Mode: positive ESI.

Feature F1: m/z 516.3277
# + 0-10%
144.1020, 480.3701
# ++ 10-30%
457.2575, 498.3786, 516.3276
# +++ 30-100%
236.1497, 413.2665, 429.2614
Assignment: Small ions: 144.1020 C7H14NO2+. Tentative formulas, best first: C25H46N3O8+ 0.21. Elutes at 274 s.

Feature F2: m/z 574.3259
# + 0-10%
81.0701 [C6H9+], 83.0858 [C6H11+], 85.1014 [C6H13+], 97.1014 [C7H13+], 109.1013 [C8H13+], 123.1170 [C9H15+], 257.2477 [C16H33O2+], 331.2849 [C19H39O4+], 539.2896 [C25H47O10S+ (H2O + NH3 lost)]
# ++ 10-30%
95.0857 [C7H11+], 239.2372 [C16H31O+]
# +++ 30-100%
313.2740 [C19H37O3+]
Assignment: A weak lead: SQMG 16:0, C25H48O11S, [M+NH4]+. Confidence 0.59. Elutes at 285 s.

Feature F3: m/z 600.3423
# + 0-10%
93.0700 [C7H9+], 107.0857 [C8H11+], 111.1170 [C8H15+], 123.1170 [C9H15+], 163.1483 [C12H19+]
# ++ 10-30%
81.0702 [C6H9+], 83.0858 [C6H11+], 95.0857 [C7H11+], 97.1014 [C7H13+], 109.1013 [C8H13+], 149.1327 [C11H17+], 283.2638 [C18H35O2+], 357.3002 [C21H41O4+]
# +++ 30-100%
121.1013 [C9H13+], 135.1169 [C10H15+], 247.2424 [C18H31+], 265.2530 [C18H33O+], 339.2899 [C21H39O3+]
Assignment: A weak lead: SQMG 18:1, C27H50O11S, [M+NH4]+. Confidence 0.57. Elutes at 295 s.

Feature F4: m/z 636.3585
# + 0-10%
301.1650 [C15H25O6+]
# ++ 10-30%
183.1018 [C10H15O3+], 201.1122 [C10H17O4+]
# +++ 30-100%
83.0494 [C5H7O+], 101.0599 [C5H9O2+]
Assignment: Ion C30H54NO13+, likely [M+NH4]+ of C30H50O13; structure open. Confidence 0.83. Elutes at 292 s.

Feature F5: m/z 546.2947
# + 0-10%
81.0701 [C6H9+], 85.1014 [C6H13+], 97.1013 [C7H13+], 109.1013 [C8H13+], 123.1170 [C9H15+], 229.2163 [C14H29O2+]
# ++ 10-30%
95.0856 [C7H11+], 303.2534 [C17H35O4+]
# +++ 30-100%
211.2059 [C14H27O+], 285.2427 [C17H33O3+]
Assignment: A weak lead: SQMG 14:0, C23H44O11S, [M+NH4]+. Confidence 0.67. Elutes at 263 s.

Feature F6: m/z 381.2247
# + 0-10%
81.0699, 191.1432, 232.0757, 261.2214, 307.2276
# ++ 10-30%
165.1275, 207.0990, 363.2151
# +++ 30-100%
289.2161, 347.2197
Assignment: Precursor loses H2O to 363.2151. Tentative formulas, best first: C19H34NaO6+ 0.57. The first would be C19H34O6 as [M+Na]+. Under C19H34NaO6+: main product ions: 363.2151 C19H32NaO5+, 307.2276 C19H31O3+, 289.2161 C19H29O2+, 261.2214 C18H29O+, 207.0990 C10H16NaO3+, 191.1432 C13H19O+, 165.1275 C11H17O+, 81.0699 C6H9+. Elutes at 273 s.

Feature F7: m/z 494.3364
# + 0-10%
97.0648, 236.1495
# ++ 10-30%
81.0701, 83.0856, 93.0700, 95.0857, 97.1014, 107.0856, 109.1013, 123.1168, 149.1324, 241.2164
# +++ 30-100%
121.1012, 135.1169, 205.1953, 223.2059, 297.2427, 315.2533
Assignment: Small ions: 149.1324 C11H17+, 135.1169 C10H15+, 123.1168 C9H15+, 121.1012 C9H13+, 109.1013 C8H13+, 107.0856 C8H11+, 97.1014 C7H13+, 97.0648 C6H9O+, 95.0857 C7H11+, 93.0700 C7H9+, 83.0856 C6H11+, 81.0701 C6H9+. Elutes at 279 s.

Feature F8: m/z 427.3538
# + 0-10%
111.0919 [C6H11N2+], 155.0814 [C7H11N2O2+], 391.3329 [C24H43N2O2+ (2 H2O lost)], 409.3432 [C24H45N2O3+ (H2O lost)]
# ++ 10-30%
84.0810 [C5H10N+], 116.0707 [C5H10NO2+], 147.1130 [C6H15N2O2+]
# +++ 30-100%
129.1023 [C6H13N2O+], 427.3533 [precursor]
Assignment: A weak lead: FA 18:1;O amide of lysine, C24H46N2O4, [M+H]+. Confidence 0.59. Elutes at 269 s.

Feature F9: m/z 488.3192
# ++ 10-30%
93.0699 [C7H9+], 107.0858 [C8H11+], 119.0857 [C9H11+], 121.1014 [C9H13+], 123.1170 [C9H15+], 132.1019 [C6H14NO2+], 135.1171 [C10H15+], 137.1325 [C10H17+], 145.1012 [C11H13+], 159.1170 [C12H15+], 239.1794 [C18H23+], 301.2164 [C20H29O2+]
# +++ 30-100%
81.0701 [C6H9+], 95.0857 [C7H11+], 104.1071 [C5H14NO+], 109.1012 [C8H13+], 145.0649 [C10H9O+], 283.2061 [C20H27O+]
Assignment: Tentative composition C29H46NO3S+. Confidence 0.57. Elutes at 286 s.

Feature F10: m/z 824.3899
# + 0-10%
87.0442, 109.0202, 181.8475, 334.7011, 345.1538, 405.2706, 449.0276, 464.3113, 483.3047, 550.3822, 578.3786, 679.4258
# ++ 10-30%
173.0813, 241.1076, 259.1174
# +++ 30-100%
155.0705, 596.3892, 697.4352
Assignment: Small ions: 155.0705 C8H11O3+, 87.0442 C4H7O2+. Elutes at 292 s.

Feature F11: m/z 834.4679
# + 0-10%
81.0699 [C6H9+], 83.0856 [C6H11+], 85.1014 [C6H13+], 95.0856 [C7H11+], 97.0285 [C5H5O2+], 97.1014 [C7H13+], 109.1010 [C8H13+], 127.0390 [C6H7O3+]
# ++ 10-30%
85.0286 [C4H5O2+], 91.0389 [C3H7O3+], 145.0495 [C6H9O4+], 163.0603 [C6H11O5+], 239.2370 [C16H31O+]
# +++ 30-100%
313.2738 [C19H37O3+], 331.2838 [C19H39O4+]
Assignment: Ion C37H72NO19+, likely [M+NH4]+ of C37H68O19; structure open. Likely class: Glycerolipids. Confidence 0.87. Elutes at 273 s.

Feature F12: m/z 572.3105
# + 0-10%
93.0701 [C7H9+], 163.1484 [C12H19+]
# ++ 10-30%
81.0701 [C6H9+], 83.0857 [C6H11+], 95.0856 [C7H11+], 97.1013 [C7H13+], 107.0856 [C8H11+], 109.1013 [C8H13+], 123.1169 [C9H15+], 137.1326 [C10H17+], 149.1327 [C11H17+], 255.2321 [C16H31O2+]
# +++ 30-100%
121.1013 [C9H13+], 135.1170 [C10H15+], 219.2111 [C16H27+], 237.2216 [C16H29O+], 311.2583 [C19H35O3+], 329.2693 [C19H37O4+]
Assignment: Likely the lipid SQMG 16:1 (C25H46O11S, [M+NH4]+). Confidence 0.79. Elutes at 271 s.

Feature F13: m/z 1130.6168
# + 0-10%
81.0701 [C6H9+], 83.0857 [C6H11+], 85.1014 [C6H13+], 95.0856 [C7H11+], 97.1016 [C7H13+], 109.1013 [C8H13+], 123.1169 [C9H15+], 257.2480 [C16H33O2+], 539.2902
# ++ 10-30%
239.2372 [C16H31O+]
# +++ 30-100%
313.2739 [C19H37O3+], 331.2847 [C19H39O4+]
Assignment: A weak lead: SQMG 16:0, C25H48O11S, [2M+NH4]+. Another ion of the same compound would help confirm this. Confidence 0.55. Elutes at 288 s.

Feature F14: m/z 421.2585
# ++ 10-30%
105.0700 [C8H9+], 119.0858 [C9H11+], 121.1013 [C9H13+], 123.1168 [C9H15+], 131.0858 [C10H11+], 135.1168 [C10H15+], 137.1329 [C10H17+], 143.0855 [C11H11+], 145.1014 [C11H13+], 147.1170 [C11H15+], 157.1016 [C12H13+], 159.1171 [C12H15+]
# +++ 30-100%
81.0702 [C6H9+], 93.0700 [C7H9+], 95.0857 [C7H11+], 107.0857 [C8H11+], 109.1014 [C8H13+], 145.0650 [C10H9O+]
Assignment: Ion C24H37O6+, likely [M+H]+ of C24H36O6; structure open. Confidence 0.78. Elutes at 286 s.

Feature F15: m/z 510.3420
# + 0-10%
252.1440 [C10H22NO6+]
# ++ 10-30%
132.1020 [C6H14NO2+]
# +++ 30-100%
104.1071 [C5H14NO+], 510.3430 [precursor]
Assignment: [M+H]+ of C28H47NO7; probably LDGCC 18:4, CCC=CCC=CCC=CCC=CCCCCC(=O)OCC(O)COC(OCC[N+](C)(C)C)C(=O)[O-] or a near isomer. Likely class: Fatty Acyls. Confidence 0.78. Elutes at 270 s.
Possible structures for C28H47NO7 [M+H]+ (probability): LDGCC 18:4, CCC=CCC=CCC=CCC=CCCCCC(=O)OCC(O)COC(OCC[N+](C)(C)C)C(=O)[O-], p=78% | none of these, p=22%

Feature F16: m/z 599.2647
# ++ 10-30%
107.0857 [C8H11+], 119.0857 [C9H11+], 121.1013 [C9H13+], 145.1014 [C11H13+], 157.1013 [C12H13+], 159.1171 [C12H15+], 165.0914 [C10H13O2+], 203.1433 [C14H19O+], 209.0786 [C9H14NaO4+], 221.1542 [C14H21O2+], 223.0941 [C10H16NaO4+], 233.1538 [C15H21O2+], 295.1161 [C13H20NaO6+], 309.1305 [C14H22NaO6+], 313.1263 [C13H22NaO7+], 395.1687, 507.3476
# +++ 30-100%
599.2669 [precursor]
Assignment: Ion C27H44NaO13+, likely [M+Na]+ of C27H44O13; structure open. Another ion of the same compound would help confirm this. Confidence 0.87. Elutes at 277 s.

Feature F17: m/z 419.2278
# + 0-10%
87.0443 [C4H7O2+], 133.0857 [C6H13O3+], 169.0859 [C9H13O3+], 183.1019 [C10H15O3+]
# +++ 30-100%
83.0494 [C5H7O+], 101.0599 [C5H9O2+], 115.0755 [C6H11O2+]
Assignment: Ion C20H35O9+, likely [M+H]+ of C20H34O9; structure open. Confidence 0.81. Elutes at 260 s.

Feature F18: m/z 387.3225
# + 0-10%
351.3009 [C21H39N2O2+ (2 H2O lost)], 387.3219 [precursor]
# ++ 10-30%
116.0707 [C5H10NO2+], 369.3115 [C21H41N2O3+ (H2O lost)]
# +++ 30-100%
115.0867 [C5H11N2O+]
Assignment: Tentatively 3-hydroxyhexadecanoyl ornithine, CCCCCCCCCCCCCC(O)CC(=O)NC(CCCN)C(=O)O or a related isomer (C21H42N2O4, [M+H]+). Likely class: Carboxylic acids and derivatives. Confidence 0.62. Elutes at 259 s.
Possible structures for C21H42N2O4 [M+H]+ (probability): 3-hydroxyhexadecanoyl ornithine, CCCCCCCCCCCCCC(O)CC(=O)NC(CCCN)C(=O)O, p=62% | none of these, p=38%

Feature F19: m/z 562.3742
# + 0-10%
86.0966 [C5H12N+]
# ++ 10-30%
132.1020 [C6H14NO2+]
# +++ 30-100%
104.1071 [C5H14NO+], 562.3743 [precursor]
Assignment: Tentatively LDGCC 22:6, CCC=CCC=CCC=CCC=CCC=CCC=CCCC(=O)OCC(O)COC(OCC[N+](C)(C)C)C(=O)[O-] or a related isomer (C32H51NO7, [M+H]+). Likely class: Glycerolipids. Confidence 0.67. Elutes at 295 s.
Possible structures for C32H51NO7 [M+H]+ (probability): LDGCC 22:6, CCC=CCC=CCC=CCC=CCC=CCC=CCCC(=O)OCC(O)COC(OCC[N+](C)(C)C)C(=O)[O-], p=67% | CCC=CCC=CCC=CCC=CCC=CCC=CCCC(=O)OC(CO)COC(OCC[N+](C)(C)C)C(=O)[O-] (in silico), p=3% | none of these, p=30%

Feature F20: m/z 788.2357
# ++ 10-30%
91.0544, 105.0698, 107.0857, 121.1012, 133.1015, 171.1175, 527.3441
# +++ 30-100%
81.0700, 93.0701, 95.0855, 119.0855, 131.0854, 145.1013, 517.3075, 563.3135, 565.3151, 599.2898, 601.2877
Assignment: Small ions: 171.1175 C13H15+, 145.1013 C11H13+, 133.1015 C10H13+, 131.0854 C10H11+, 121.1012 C9H13+, 119.0855 C9H11+, 107.0857 C8H11+, 105.0698 C8H9+, 95.0855 C7H11+, 93.0701 C7H9+, 91.0544 C7H7+, 81.0700 C6H9+. Possible markers: 91.0544 (benzyl or tropylium). Elutes at 297 s.

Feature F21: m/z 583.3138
# + 0-10%
93.0701 [C7H9+]
# ++ 10-30%
81.0701 [C6H9+], 97.1011 [C7H13+], 107.0857 [C8H11+], 109.1012 [C8H13+], 111.1170 [C8H15+], 123.1172 [C9H15+], 149.1327 [C11H17+], 283.2641 [C18H35O2+], 357.3033, 537.2137
# +++ 30-100%
83.0856 [C6H11+], 95.0856 [C7H11+], 121.1014 [C9H13+], 135.1170 [C10H15+], 247.2422 [C18H31+], 265.2529 [C18H33O+], 339.2895 [C21H39O3+]
Assignment: A weak lead: SQMG 18:1, C27H50O11S, [M+H]+. Confidence 0.55. Elutes at 296 s.

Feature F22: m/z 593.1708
# + 0-10%
147.0436 [C9H7O2+], 477.1589 [C33H21N2O2+], 505.1573 [C34H21N2O3+ (C3H4O3 lost)]
# ++ 10-30%
387.1115 [C26H15N2O2+]
# +++ 30-100%
415.1082 [C27H15N2O3+], 533.1498 [C35H21N2O4+ (C2H4O2 lost)], 561.1456 [C36H21N2O5+ (CH4O lost)], 593.1713 [precursor]
Assignment: Tentative composition C37H25N2O6+. Confidence 0.66. Elutes at 282 s.

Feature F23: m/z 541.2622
# + 0-10%
123.0418 [C5H8NaO2+], 141.0524 [C5H10NaO3+]
# ++ 10-30%
241.1049 [C10H18NaO5+], 341.1574 [C15H26NaO7+], 423.1993 [C20H32NaO8+], 441.2099 [C20H34NaO9+]
# +++ 30-100%
223.0943 [C10H16NaO4+], 323.1468 [C15H24NaO6+], 541.2621 [precursor]
Assignment: Ion C25H42NaO11+, likely [M+Na]+ of C25H42O11; structure open. Likely class: Carboxylic acids and derivatives. Confidence 0.89. Elutes at 271 s.

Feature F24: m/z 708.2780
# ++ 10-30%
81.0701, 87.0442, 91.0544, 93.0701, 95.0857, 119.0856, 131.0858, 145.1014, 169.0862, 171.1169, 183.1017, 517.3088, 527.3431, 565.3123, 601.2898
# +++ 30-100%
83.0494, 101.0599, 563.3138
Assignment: Small ions: 171.1169 C13H15+, 145.1014 C11H13+, 131.0858 C10H11+, 119.0856 C9H11+, 101.0599 C5H9O2+, 95.0857 C7H11+, 93.0701 C7H9+, 91.0544 C7H7+, 87.0442 C4H7O2+, 83.0494 C5H7O+, 81.0701 C6H9+. Elutes at 292 s.

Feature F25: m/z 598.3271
# ++ 10-30%
83.0857 [C6H11+], 121.1012 [C9H13+], 123.1167 [C9H15+], 133.1013 [C10H13+], 135.1169 [C10H15+], 137.1323 [C10H17+], 149.1326 [C11H17+], 161.1328 [C12H17+], 163.1479 [C12H19+], 175.1487 [C13H19+], 236.1496 [C10H22NO5+], 470.3494 [C26H48NO6+]
# +++ 30-100%
81.0702 [C6H9+], 95.0854 [C7H11+], 109.1013 [C8H13+], 245.2270 [C18H29+], 263.2369 [C18H31O+], 337.2746 [C21H37O3+]
Assignment: A weak lead: SQMG 18:2, C27H48O11S, [M+NH4]+. Confidence 0.57. Elutes at 281 s.

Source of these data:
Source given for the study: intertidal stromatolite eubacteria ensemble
Mass spectrometer: Q Exactive
Preparation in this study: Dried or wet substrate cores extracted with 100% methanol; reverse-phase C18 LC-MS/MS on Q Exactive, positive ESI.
Sample metadata: core depth: top; material: stromatolite substrate core; extract: methanol (100%); method: C18 reverse phase, positive ESI, Q Exactive
Title: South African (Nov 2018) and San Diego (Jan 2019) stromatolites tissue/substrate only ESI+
